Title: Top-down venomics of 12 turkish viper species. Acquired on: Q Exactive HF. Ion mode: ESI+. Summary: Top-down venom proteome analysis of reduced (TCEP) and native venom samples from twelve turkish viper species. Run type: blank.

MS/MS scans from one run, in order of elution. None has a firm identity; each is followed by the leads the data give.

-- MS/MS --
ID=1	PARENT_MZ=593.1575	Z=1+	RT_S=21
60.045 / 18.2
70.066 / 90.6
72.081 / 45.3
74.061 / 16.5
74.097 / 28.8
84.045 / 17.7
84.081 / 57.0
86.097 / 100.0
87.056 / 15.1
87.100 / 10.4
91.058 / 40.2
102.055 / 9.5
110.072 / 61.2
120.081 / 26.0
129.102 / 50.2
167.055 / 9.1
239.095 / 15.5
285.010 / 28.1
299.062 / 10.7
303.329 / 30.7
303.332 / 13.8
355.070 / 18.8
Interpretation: No confident match or formula.

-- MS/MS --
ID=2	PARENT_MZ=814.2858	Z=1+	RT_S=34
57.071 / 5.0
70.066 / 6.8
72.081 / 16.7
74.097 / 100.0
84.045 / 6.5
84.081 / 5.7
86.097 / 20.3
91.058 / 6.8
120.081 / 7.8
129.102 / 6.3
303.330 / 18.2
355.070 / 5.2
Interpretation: Unassigned.

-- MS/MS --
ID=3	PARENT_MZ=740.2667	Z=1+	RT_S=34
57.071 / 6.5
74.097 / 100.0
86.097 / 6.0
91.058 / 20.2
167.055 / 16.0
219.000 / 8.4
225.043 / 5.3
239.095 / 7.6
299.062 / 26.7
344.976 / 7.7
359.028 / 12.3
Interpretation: Not annotated.

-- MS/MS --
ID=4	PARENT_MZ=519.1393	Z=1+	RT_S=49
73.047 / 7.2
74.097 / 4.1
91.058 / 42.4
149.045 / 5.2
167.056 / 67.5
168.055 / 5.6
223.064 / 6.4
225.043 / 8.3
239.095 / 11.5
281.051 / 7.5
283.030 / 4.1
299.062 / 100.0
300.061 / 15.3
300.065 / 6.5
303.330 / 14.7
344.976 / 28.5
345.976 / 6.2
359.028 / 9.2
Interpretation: Likely siloxane background ion.

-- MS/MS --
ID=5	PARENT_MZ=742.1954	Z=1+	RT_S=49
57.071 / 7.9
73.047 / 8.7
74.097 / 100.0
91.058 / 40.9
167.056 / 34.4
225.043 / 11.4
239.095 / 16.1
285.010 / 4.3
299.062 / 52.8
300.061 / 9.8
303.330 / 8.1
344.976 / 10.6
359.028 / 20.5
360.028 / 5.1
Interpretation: Unknown.

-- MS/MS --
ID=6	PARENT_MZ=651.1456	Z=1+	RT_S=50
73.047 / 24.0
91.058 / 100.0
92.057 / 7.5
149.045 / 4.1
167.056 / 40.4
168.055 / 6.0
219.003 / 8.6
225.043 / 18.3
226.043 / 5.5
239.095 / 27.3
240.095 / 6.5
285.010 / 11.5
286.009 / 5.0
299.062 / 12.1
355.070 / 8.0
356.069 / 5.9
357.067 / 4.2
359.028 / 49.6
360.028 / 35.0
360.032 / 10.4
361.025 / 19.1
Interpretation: Likely siloxane background ion.

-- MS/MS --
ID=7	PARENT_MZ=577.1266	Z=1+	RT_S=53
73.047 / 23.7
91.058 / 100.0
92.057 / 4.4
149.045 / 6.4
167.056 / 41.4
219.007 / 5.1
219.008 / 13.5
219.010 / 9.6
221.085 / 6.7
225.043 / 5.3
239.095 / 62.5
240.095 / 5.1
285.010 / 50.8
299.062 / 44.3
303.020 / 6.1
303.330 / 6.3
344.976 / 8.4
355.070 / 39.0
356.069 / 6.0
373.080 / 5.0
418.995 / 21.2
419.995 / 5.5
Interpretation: Likely siloxane background ion.

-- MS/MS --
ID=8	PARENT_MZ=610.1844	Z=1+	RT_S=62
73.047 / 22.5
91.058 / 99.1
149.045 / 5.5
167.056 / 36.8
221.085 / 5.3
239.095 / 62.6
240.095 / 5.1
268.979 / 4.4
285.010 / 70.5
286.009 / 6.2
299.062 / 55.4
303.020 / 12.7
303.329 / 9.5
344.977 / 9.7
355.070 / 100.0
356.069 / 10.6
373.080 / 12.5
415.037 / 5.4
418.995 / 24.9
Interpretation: Likely siloxane background ion.

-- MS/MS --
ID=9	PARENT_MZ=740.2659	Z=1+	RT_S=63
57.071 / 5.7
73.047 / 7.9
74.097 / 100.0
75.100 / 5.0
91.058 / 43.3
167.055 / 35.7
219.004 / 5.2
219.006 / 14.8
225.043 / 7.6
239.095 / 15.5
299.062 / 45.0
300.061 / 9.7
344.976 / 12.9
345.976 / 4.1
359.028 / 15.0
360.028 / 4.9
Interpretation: No confident match or formula.

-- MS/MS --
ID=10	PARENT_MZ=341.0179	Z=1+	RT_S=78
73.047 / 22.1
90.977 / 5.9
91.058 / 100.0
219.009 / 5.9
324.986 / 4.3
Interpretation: Likely metal adduct ion.

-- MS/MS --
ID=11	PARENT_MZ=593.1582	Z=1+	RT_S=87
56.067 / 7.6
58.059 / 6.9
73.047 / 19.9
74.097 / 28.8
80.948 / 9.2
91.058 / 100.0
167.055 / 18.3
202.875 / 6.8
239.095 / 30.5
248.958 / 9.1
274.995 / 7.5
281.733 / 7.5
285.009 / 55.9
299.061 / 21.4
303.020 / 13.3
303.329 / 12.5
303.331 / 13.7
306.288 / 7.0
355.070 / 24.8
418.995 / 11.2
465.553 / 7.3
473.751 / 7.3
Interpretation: Likely siloxane background ion.

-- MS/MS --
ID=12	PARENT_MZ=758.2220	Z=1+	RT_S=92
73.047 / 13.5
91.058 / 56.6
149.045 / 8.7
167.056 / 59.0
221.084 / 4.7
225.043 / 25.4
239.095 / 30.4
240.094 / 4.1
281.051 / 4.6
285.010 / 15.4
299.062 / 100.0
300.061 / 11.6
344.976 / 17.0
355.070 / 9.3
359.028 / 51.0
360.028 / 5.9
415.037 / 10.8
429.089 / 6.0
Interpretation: Likely siloxane background ion.

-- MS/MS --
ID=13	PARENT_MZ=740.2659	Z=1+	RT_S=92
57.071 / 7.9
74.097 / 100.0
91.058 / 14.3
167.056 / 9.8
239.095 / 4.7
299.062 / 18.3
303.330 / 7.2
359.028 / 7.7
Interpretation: Unknown.

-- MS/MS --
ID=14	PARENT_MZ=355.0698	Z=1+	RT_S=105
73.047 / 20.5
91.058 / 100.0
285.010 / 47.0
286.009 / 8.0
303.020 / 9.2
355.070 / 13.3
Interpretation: Likely siloxane background ion.

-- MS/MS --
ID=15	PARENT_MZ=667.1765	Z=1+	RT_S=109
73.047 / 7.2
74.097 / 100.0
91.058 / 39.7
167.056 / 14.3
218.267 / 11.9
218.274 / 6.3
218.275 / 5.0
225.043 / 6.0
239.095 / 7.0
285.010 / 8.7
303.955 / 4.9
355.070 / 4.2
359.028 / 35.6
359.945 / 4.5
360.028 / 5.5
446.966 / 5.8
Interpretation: Likely siloxane background ion.

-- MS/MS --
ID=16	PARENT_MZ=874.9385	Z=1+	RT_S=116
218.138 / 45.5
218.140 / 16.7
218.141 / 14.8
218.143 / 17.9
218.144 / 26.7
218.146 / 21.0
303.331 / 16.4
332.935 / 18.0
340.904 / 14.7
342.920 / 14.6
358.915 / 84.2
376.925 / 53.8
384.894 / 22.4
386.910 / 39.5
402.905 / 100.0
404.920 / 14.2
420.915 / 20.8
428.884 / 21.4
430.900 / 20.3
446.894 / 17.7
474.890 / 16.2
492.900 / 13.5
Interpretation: No annotation.

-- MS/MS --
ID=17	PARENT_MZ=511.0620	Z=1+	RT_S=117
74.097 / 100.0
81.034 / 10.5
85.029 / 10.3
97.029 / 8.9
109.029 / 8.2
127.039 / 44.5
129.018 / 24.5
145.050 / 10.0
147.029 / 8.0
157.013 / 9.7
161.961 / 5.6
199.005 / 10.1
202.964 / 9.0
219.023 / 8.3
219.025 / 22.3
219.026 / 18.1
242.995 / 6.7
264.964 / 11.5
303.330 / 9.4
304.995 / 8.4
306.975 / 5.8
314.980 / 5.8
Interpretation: No annotation.

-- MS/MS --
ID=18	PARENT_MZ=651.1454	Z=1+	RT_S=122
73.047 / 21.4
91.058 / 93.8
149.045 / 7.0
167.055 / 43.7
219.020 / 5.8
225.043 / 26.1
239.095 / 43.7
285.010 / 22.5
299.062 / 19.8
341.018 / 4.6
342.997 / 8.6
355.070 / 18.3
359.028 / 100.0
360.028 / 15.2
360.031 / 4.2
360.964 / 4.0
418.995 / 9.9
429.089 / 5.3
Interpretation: Likely siloxane background ion.

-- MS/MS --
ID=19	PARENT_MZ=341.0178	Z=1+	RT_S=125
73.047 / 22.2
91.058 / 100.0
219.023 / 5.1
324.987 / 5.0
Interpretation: Likely metal adduct ion.

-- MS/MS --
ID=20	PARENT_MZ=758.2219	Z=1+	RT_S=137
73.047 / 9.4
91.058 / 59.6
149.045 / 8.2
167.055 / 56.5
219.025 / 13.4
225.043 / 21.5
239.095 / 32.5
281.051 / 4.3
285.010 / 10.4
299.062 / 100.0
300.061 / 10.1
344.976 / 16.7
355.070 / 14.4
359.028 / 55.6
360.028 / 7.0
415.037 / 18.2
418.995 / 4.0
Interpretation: Likely siloxane background ion.

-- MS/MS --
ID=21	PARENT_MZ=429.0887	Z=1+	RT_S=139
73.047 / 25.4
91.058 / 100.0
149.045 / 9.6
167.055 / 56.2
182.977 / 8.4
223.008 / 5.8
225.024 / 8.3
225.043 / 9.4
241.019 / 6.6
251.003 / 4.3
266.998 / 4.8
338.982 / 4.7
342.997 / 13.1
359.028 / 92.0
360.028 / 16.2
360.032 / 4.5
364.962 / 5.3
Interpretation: Likely siloxane background ion.

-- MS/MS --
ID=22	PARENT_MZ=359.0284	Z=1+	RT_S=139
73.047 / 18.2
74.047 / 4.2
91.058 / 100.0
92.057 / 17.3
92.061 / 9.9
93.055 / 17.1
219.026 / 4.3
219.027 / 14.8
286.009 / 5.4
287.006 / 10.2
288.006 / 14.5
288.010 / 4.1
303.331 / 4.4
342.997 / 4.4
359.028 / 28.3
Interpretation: Tentative formulas, best first: C14H16ClN2O3S2+ (52% of fragment height).
